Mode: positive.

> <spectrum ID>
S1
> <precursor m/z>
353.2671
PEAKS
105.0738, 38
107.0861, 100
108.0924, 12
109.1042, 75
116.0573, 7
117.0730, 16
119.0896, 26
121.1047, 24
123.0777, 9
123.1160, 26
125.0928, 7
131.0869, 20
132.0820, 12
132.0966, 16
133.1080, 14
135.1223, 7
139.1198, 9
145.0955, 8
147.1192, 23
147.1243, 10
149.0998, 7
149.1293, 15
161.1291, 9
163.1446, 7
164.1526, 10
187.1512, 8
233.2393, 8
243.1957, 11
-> The ion is C21H37O4+. This scan alone may not settle the call. Some main peaks are unassigned, so the spectrum may be mixed. RT = 88 s Energy setting: 20.

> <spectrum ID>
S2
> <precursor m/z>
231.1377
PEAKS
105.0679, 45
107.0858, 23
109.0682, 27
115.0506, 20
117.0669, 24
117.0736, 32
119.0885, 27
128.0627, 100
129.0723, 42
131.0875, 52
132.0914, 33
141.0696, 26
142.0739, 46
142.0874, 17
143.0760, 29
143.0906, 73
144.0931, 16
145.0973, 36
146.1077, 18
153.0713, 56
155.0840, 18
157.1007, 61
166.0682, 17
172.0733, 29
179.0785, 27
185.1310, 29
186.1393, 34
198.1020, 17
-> The ion is C15H19O2+. Some main peaks are unassigned, so the spectrum may be mixed. RT = 32 s Energy setting: 20.

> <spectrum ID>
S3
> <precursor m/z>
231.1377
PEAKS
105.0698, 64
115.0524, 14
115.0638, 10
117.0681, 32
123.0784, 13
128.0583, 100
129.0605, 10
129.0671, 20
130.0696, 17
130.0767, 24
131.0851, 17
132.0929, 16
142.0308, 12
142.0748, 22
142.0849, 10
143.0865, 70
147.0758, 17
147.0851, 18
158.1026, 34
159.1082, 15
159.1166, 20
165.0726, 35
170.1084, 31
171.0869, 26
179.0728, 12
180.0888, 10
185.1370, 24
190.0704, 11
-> The ion is C15H19O2+. Some main peaks are unassigned, so the spectrum may be mixed. RT = 32 s Energy setting: 20.

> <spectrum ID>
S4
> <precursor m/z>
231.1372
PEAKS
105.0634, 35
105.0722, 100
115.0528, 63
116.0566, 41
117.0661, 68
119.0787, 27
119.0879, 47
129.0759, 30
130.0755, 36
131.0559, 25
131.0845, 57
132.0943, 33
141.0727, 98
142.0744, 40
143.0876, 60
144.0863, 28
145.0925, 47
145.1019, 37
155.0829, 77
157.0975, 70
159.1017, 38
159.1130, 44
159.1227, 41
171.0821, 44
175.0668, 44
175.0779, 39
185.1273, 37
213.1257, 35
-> The ion is C15H19O2+. Some main peaks are unassigned, so the spectrum may be mixed. RT = 32 s Energy setting: 20.

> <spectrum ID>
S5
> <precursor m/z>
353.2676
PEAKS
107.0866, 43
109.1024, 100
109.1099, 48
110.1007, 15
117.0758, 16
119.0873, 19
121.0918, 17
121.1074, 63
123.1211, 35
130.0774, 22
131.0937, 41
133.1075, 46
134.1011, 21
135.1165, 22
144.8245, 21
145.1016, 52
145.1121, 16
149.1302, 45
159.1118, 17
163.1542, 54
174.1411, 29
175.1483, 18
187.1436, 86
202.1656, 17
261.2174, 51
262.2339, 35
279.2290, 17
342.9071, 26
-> The ion is C21H37O4+. This scan alone may not settle the call. Some main peaks are unassigned, so the spectrum may be mixed. RT = 89 s Energy setting: 20.

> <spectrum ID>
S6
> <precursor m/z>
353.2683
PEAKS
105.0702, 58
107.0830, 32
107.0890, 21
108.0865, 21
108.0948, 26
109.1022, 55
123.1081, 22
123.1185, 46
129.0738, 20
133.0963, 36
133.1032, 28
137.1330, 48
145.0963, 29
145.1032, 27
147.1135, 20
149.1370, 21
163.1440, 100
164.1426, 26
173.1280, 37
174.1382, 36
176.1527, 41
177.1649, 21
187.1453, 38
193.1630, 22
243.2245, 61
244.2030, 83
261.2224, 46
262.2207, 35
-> Tentative composition C21H37O4+. Some main peaks are unassigned, so the spectrum may be mixed. RT = 90 s Energy setting: 20.

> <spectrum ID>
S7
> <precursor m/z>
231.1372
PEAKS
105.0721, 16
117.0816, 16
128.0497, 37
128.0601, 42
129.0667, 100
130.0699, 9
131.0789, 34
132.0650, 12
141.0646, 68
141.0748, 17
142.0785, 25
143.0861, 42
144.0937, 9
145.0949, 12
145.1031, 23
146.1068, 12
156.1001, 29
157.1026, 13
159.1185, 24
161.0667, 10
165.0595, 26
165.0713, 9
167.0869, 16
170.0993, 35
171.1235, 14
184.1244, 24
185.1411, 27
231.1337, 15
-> The ion is C15H19O2+. Some main peaks are unassigned, so the spectrum may be mixed. RT = 32 s Energy setting: 20.

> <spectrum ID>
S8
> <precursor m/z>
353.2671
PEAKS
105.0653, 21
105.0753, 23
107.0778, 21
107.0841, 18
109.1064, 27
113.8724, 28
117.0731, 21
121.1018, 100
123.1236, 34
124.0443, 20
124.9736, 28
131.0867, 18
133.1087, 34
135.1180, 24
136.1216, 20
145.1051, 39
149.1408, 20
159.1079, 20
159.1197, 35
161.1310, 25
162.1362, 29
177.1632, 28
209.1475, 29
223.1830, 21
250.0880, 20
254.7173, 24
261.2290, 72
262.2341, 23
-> Tentative composition C21H37O4+. Some main peaks are unassigned, so the spectrum may be mixed. RT = 88 s Energy setting: 20.

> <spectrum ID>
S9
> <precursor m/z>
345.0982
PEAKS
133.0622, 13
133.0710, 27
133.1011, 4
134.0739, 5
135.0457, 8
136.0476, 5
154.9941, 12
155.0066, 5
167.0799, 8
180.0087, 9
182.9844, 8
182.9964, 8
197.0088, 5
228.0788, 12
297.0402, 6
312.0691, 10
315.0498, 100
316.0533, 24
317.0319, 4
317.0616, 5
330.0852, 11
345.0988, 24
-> Tentatively Nevadensin, COc1ccc(-c2cc(=O)c3c(O)c(OC)c(O)c(OC)c3o2)cc1 or a related isomer (C18H16O7, [M+H]+). RT = 31 s Energy setting: 20.
Fragment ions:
m/z 133.1011 C10H13+
m/z 135.0457 C8H7O2+
m/z 197.0088 C8H5O6+
m/z 297.0402 C16H9O6+
m/z 315.0498 C16H11O7+
m/z 345.0988 C18H17O7+ (precursor)
Ranked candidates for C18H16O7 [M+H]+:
Nevadensin, COc1ccc(-c2cc(=O)c3c(O)c(OC)c(O)c(OC)c3o2)cc1 26%
Xanthomicrol, COc1c(OC)c(O)c2c(=O)cc(-c3ccc(O)cc3)oc2c1OC 9%
other 65%

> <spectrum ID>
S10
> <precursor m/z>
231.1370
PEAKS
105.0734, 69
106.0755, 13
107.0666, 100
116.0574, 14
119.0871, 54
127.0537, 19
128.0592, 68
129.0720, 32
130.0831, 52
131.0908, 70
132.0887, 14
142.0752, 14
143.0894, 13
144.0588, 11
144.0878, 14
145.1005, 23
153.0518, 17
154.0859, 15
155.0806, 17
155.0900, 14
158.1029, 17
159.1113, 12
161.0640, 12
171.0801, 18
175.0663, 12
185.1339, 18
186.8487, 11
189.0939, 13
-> The ion is C15H19O2+. Some main peaks are unassigned, so the spectrum may be mixed. RT = 33 s Energy setting: 20.

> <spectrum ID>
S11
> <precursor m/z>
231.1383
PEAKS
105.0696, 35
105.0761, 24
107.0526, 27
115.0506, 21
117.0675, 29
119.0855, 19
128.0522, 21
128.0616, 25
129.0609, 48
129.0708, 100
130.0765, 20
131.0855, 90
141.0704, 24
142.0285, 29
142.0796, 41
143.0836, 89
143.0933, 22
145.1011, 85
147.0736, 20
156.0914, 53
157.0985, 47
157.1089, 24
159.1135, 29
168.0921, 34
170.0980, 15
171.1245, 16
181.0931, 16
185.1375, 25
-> The ion is C15H19O2+. Some main peaks are unassigned, so the spectrum may be mixed. RT = 31 s Energy setting: 20.

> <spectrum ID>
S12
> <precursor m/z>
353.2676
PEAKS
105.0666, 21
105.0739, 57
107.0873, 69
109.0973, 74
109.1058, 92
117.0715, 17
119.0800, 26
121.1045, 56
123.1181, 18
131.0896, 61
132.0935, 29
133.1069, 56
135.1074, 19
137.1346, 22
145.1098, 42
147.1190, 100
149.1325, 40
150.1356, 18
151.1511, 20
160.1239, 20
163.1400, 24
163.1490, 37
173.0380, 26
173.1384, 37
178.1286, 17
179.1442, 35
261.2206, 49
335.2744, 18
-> Tentative composition C21H37O4+. This scan alone may not settle the call. Some main peaks are unassigned, so the spectrum may be mixed. RT = 89 s Energy setting: 20.

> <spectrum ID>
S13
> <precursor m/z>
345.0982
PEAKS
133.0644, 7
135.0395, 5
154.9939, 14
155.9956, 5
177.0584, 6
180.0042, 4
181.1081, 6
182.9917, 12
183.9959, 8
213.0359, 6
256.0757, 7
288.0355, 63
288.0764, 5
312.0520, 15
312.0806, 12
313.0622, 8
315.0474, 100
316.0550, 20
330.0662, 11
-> Tentative composition C18H17O7+. RT = 31 s Energy setting: 20.
Fragment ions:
m/z 133.0644 C9H9O+
m/z 315.0474 C16H11O7+

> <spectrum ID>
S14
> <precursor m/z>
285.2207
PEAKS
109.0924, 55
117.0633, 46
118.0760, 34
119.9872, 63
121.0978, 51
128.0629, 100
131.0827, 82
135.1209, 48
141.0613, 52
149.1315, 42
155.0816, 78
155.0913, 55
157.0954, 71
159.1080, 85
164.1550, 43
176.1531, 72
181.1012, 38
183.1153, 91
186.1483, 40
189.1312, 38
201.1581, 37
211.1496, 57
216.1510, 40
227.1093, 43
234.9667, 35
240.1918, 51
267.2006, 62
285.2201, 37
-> Tentative composition C20H29O+. Some main peaks are unassigned, so the spectrum may be mixed. RT = 31 s Energy setting: 20.

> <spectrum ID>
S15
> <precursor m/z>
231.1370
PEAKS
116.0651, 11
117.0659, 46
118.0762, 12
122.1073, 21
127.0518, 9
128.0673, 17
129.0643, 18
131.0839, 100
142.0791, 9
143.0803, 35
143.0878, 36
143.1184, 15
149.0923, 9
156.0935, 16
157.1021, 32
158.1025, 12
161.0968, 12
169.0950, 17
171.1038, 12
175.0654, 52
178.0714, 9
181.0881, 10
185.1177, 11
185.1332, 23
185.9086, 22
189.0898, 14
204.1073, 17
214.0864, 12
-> The ion is C15H19O2+. Some main peaks are unassigned, so the spectrum may be mixed. RT = 33 s Energy setting: 20.

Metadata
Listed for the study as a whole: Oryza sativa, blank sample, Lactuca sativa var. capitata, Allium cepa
Instrument: Waters Xevo G2 Q-Tof
This injection: tissue: leaf, stem; growth med: soil (promix and vermiculite); organism: Helianthus annuus; cultivar: Coconut ice
Title: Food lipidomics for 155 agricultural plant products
